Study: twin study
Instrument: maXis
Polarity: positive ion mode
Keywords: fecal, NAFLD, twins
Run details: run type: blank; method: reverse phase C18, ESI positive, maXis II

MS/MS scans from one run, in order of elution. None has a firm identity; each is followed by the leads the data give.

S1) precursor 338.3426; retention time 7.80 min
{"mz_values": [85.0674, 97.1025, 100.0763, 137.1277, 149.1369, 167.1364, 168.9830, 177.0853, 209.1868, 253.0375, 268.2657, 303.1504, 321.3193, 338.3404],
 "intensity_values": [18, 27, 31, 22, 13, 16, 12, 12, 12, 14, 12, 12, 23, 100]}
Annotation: Ion formula C22H44NO+; adduct and structure open. A better scan would help confirm this. Much of the strong signal is not assigned to this ion.

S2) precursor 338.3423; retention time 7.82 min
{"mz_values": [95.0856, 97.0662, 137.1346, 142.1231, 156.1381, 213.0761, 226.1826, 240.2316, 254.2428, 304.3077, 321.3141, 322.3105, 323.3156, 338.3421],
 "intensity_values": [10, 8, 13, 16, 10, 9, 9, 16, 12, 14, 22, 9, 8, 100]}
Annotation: Ion formula probably C22H44NO+.

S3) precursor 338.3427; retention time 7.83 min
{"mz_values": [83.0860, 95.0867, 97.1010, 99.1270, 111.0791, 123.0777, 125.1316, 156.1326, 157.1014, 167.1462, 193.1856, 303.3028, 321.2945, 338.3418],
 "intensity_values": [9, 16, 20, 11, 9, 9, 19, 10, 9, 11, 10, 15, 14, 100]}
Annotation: Ion formula C22H44NO+; adduct and structure open. A better scan would help confirm this.

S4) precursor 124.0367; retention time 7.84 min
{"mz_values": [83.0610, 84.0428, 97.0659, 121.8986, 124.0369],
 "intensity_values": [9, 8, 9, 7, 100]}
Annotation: Ion formula probably C4H7NNaO2+. A better scan would help confirm this.

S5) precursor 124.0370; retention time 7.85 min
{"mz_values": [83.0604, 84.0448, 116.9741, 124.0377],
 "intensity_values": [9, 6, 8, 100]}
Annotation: Ion formula probably C4H7NNaO2+. A better scan would help confirm this.

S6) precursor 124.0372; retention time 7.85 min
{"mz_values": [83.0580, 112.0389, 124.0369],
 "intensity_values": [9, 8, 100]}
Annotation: Ion formula probably C4H7NNaO2+. A better scan would help confirm this.

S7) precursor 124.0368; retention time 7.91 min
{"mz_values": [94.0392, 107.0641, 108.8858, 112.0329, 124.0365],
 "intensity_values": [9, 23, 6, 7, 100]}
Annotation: Ion formula probably C4H7NNaO2+. A better scan would help confirm this.

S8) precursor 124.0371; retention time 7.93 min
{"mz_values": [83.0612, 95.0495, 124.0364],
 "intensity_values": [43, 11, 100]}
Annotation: Ion formula probably C4H7NNaO2+. A better scan would help confirm this.

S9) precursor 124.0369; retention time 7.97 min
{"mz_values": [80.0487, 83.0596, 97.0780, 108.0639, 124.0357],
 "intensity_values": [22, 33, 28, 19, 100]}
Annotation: Ion formula probably C4H7NNaO2+. A better scan would help confirm this.

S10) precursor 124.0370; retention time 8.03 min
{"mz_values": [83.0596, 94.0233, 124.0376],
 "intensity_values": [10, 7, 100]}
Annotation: Ion formula probably C4H7NNaO2+. A better scan would help confirm this.

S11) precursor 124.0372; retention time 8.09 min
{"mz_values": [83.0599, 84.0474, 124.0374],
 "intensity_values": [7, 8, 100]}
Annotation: Ion formula probably C4H7NNaO2+. A better scan would help confirm this.

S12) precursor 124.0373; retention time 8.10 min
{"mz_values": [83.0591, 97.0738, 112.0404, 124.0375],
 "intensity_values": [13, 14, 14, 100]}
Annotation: Ion formula probably C4H7NNaO2+. A better scan would help confirm this.

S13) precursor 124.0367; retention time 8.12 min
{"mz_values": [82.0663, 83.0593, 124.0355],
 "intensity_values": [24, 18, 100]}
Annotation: Ion formula probably C4H7NNaO2+. A better scan would help confirm this.

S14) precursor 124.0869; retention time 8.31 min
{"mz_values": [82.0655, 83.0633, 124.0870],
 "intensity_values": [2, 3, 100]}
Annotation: Ion formula C6H10N3+; adduct and structure open. A better scan would help confirm this.

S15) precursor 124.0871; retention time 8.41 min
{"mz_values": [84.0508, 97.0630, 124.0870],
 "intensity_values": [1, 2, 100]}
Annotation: Ion C6H10N3+, likely [M+H]+ of C6H9N3; structure open. A better scan would help confirm this. Estimated probability 0.86.
Chance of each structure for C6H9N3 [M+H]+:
  3,3'-Iminobispropanenitrile, N#CCCNCCC#N 31%
  2,5-dimethylpyrimidin-4-amine, Cc1ncc(C)c(N)n1 10%
  1,2-dimethylpyrimidin-4-imine, Cc1nc(=N)ccn1C 8%
  something else 51%
